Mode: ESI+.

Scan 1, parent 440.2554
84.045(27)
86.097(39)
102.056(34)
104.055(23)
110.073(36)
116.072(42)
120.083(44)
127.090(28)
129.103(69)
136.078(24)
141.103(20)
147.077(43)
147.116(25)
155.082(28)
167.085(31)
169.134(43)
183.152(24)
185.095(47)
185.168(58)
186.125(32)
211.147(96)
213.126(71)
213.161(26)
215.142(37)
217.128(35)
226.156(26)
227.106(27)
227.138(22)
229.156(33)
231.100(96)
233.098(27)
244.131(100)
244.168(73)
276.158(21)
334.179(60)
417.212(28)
Small ions: 116.072 C5H10NO2+, 102.056 C4H8NO2+, 86.097 C5H12N+. Possible markers: 86.097 (leucine or isoleucine immonium). Eluted at 190 s.

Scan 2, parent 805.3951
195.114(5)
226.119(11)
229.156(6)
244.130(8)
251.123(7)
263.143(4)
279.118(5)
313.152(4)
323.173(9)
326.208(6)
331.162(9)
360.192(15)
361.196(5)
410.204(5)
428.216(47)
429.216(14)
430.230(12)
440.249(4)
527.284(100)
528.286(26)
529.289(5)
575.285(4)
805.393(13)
C37H57N8O10S+; most likely C37H56N8O10S as [M+H]+. No structure assigned. Eluted at 214 s.
Annotated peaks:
226.119: C10H16N3O3+
229.156: C11H21N2O3+
805.393: precursor
Chance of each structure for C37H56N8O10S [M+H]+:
CSCCC(N)C(=O)NC(Cc1ccccc1)C(=O)N1CCCC1C(=O)N1CCCC1C(=O)NC(CCC(N)=O)C(=O)NC(CO)C(=O)NC(C(=O)O)C(C)C (in silico) 21%
none of these 79%

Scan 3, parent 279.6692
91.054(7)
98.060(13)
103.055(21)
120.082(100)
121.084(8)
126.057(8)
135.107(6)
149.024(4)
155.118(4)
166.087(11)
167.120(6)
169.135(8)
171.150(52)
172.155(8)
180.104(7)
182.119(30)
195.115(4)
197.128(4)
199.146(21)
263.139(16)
Unassigned. Eluted at 216 s.

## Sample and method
Source given for the study: environmental samples
Acquired on: maXis
Preparation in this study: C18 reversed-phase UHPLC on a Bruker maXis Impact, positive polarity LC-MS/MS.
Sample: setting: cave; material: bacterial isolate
Title: Cave Bacteria Metabolic Profiling
Tags: Cave Bacteria
